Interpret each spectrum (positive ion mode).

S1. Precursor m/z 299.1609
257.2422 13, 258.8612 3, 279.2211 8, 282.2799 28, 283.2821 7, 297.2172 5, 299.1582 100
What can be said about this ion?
Ion formula probably C17H24NaO3+. Another ion of the same compound would help confirm this. tR 5.8 min.

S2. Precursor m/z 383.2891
95.0811 14, 109.0846 9, 111.1162 13 <C8H15+>, 112.0769 56 <C6H10NO+>, 113.0704 19 <C5H9N2O+>, 114.0530 15 <C5H8NO2+>, 123.1081 16, 125.1355 10, 129.1068 23, 152.1276 9, 159.0748 92 <C6H11N2O3+>, 160.0805 23, 161.0837 10, 175.1059 100 <C7H15N2O3+>, 207.2114 8 <C15H27+>, 224.2456 11, 243.2404 9 <C14H31N2O+>, 268.2139 8, 300.1704 9, 307.2408 8 <C18H31N2O2+>, 321.0558 8, 325.2778 7, 340.3238 8, 363.0655 9, 365.2298 8, 365.2788 8 <C21H37N2O3+>, 367.3051 30, 383.2910 80 <precursor>
Which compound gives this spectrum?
Ion formula probably C21H39N2O4+. tR 5.8 min.

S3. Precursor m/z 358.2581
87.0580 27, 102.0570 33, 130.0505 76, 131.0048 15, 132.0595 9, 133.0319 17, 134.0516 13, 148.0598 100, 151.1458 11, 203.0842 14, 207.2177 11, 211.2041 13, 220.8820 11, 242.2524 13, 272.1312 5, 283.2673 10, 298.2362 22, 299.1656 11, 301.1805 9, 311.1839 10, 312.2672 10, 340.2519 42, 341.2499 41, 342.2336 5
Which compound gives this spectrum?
Tentatively 2-(tetradecanoylamino)pentanedioic acid, CCCCCCCCCCCCCC(=O)NC(CCC(=O)O)C(=O)O or a related isomer (C19H35NO5, [M+H]+). tR 5.9 min.

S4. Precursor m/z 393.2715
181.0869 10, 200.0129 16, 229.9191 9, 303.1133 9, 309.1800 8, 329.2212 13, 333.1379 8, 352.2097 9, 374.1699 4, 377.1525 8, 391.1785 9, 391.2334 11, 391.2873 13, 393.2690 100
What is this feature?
Composition C20H38N2NaO4+; not identified further. Another ion of the same compound would help confirm this. tR 5.9 min.

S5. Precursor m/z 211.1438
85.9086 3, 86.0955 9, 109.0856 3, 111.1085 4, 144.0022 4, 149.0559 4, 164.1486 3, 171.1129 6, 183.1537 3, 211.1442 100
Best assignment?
C11H19N2O2+; most likely C11H18N2O2 as [M+H]+. No structure assigned. tR 5.9 min.

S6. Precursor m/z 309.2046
78.9717 3, 85.0321 6, 115.0393 37 <C5H7O3+>, 161.0945 4 <C11H13O+>, 165.0572 5, 175.1104 9 <C12H15O+>, 179.0103 2, 179.1059 4 <C11H15O2+>, 188.0764 2, 193.1177 3, 203.1022 6, 221.1177 80 <C13H17O3+>, 222.1170 11, 239.1100 4, 253.1346 16, 254.1449 4, 259.1670 3 <C17H23O2+>, 277.1768 16 <C17H25O3+>, 278.1870 3, 309.2062 100 <precursor>
Annotation?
Ion formula probably C18H29O4+. A better scan would help confirm this. tR 5.9 min.

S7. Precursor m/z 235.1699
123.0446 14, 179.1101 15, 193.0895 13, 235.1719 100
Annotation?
Composition C15H23O2+; not identified further. A better scan would help confirm this. tR 5.9 min.

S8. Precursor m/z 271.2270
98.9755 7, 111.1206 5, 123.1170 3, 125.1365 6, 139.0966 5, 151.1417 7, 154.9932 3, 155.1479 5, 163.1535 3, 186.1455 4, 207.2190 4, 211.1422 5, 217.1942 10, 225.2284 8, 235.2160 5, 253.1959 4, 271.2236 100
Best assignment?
Ion formula probably C16H31O3+. A better scan would help confirm this. tR 5.9 min.

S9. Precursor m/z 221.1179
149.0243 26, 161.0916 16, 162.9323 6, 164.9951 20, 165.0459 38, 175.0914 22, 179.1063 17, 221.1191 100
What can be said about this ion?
Ion formula probably C13H17O3+. A better scan would help confirm this. tR 6.0 min.

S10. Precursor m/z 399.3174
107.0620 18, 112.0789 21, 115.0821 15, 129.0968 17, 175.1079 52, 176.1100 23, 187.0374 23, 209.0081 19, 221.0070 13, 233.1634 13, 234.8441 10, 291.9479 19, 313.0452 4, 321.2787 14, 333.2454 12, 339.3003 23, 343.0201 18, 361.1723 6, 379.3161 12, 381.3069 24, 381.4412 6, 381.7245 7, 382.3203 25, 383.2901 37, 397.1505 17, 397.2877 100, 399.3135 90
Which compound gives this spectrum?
Neutral losses: H2O to 381.3069, C2H4O2 to 339.3003. No confident formula. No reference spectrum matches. tR 6.0 min.

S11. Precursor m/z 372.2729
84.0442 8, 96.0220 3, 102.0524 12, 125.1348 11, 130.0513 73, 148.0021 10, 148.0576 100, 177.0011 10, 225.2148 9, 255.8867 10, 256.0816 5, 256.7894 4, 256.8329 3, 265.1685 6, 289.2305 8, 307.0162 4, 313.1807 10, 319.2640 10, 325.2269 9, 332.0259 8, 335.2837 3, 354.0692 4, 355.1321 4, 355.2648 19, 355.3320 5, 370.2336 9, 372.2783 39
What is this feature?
C20H38NO5+; most likely C20H37NO5 as [M+H]+. No structure assigned. Some main peaks are unassigned, so the spectrum may be mixed. tR 6.1 min.

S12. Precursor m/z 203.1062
87.0200 12, 143.9937 11, 157.9563 12, 161.0962 100 <C11H13O+>, 162.0998 15, 163.0461 6, 180.0166 8, 188.0346 7
Which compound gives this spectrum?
[M+H]+ of C13H14O2; best candidate, uncertain: CC(=O)c1ccc2c(c1)C=CC(C)(C)O2. tR 6.1 min.
Structure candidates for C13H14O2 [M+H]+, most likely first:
  CC(=O)c1ccc2c(c1)C=CC(C)(C)O2, p=0.52
  octadecanoyl-[ACP], C=C(C)C1Cc2cc(C(C)=O)ccc2O1, p=0.08
  (2,6-dimethyl-4-prop-2-ynylphenyl) acetate, C#CCc1cc(C)c(OC(C)=O)c(C)c1, p=0.04
  other, p=0.36

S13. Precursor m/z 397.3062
83.0863 4, 95.0870 6 <C7H11+>, 109.1007 4, 113.0720 17 <C5H9N2O+>, 114.0562 8 <C5H8NO2+>, 115.0878 7 <C5H11N2O+>, 116.0891 3, 139.1598 3, 159.0771 100 <C6H11N2O3+>, 199.0652 6, 239.2386 9 <C16H31O+>, 240.2421 4, 256.2415 4, 269.1367 4, 299.1590 5, 353.3105 6, 395.2320 4, 395.2773 28, 397.3054 30 <precursor>
Annotation?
Ion formula probably C22H41N2O4+. tR 6.2 min.
Structure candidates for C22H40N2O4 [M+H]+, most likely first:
  N-(6-nitroso-2,6-dioxohexan-3-yl)hexadecanamide, CCCCCCCCCCCCCCCC(=O)NC(CCC(=O)N=O)C(C)=O, p=0.11
  other, p=0.89

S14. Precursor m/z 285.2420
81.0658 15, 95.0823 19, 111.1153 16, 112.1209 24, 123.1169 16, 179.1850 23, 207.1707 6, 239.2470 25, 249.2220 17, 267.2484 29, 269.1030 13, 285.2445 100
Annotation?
Ion formula probably C17H33O3+. A better scan would help confirm this. tR 6.2 min.

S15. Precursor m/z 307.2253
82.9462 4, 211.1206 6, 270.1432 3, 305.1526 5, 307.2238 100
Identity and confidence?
Ion formula probably C17H32NaO3+. Another ion of the same compound would help confirm this. tR 6.2 min.

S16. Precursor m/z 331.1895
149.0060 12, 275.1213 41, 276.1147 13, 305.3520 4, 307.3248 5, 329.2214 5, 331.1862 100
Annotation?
Ion formula probably C20H27O4+. A better scan would help confirm this. tR 6.3 min.

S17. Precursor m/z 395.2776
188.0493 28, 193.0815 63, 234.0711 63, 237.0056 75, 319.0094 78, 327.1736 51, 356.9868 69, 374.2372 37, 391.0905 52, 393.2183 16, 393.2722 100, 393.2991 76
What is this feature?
Ion formula probably C21H40NaO5+. Another ion of the same compound would help confirm this. tR 6.3 min.

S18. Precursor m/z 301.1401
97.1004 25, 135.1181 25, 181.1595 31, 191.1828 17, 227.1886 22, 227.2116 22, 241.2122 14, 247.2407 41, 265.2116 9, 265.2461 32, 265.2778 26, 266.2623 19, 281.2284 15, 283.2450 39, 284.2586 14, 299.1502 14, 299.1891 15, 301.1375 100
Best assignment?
Ion formula probably C16H22NaO4+. A better scan would help confirm this. Some main peaks are unassigned, so the spectrum may be mixed. tR 6.4 min.

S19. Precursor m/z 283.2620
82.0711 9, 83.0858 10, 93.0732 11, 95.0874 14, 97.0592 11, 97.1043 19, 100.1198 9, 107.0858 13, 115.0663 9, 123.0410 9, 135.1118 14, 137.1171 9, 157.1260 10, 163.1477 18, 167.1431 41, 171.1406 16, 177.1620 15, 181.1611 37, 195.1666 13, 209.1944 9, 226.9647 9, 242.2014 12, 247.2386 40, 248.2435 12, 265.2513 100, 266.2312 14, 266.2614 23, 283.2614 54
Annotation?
Composition C18H35O2+; not identified further. tR 6.4 min.

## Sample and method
Organism or sample type: Staphylococcus epidermidis
MS platform: maXis
Sample: extract: methanol; medium: Tryptic Soy Broth; setting: healthy human skin isolate; material: bacterial culture supernatant extract
Title: Staphylococcus healthy skin isolates
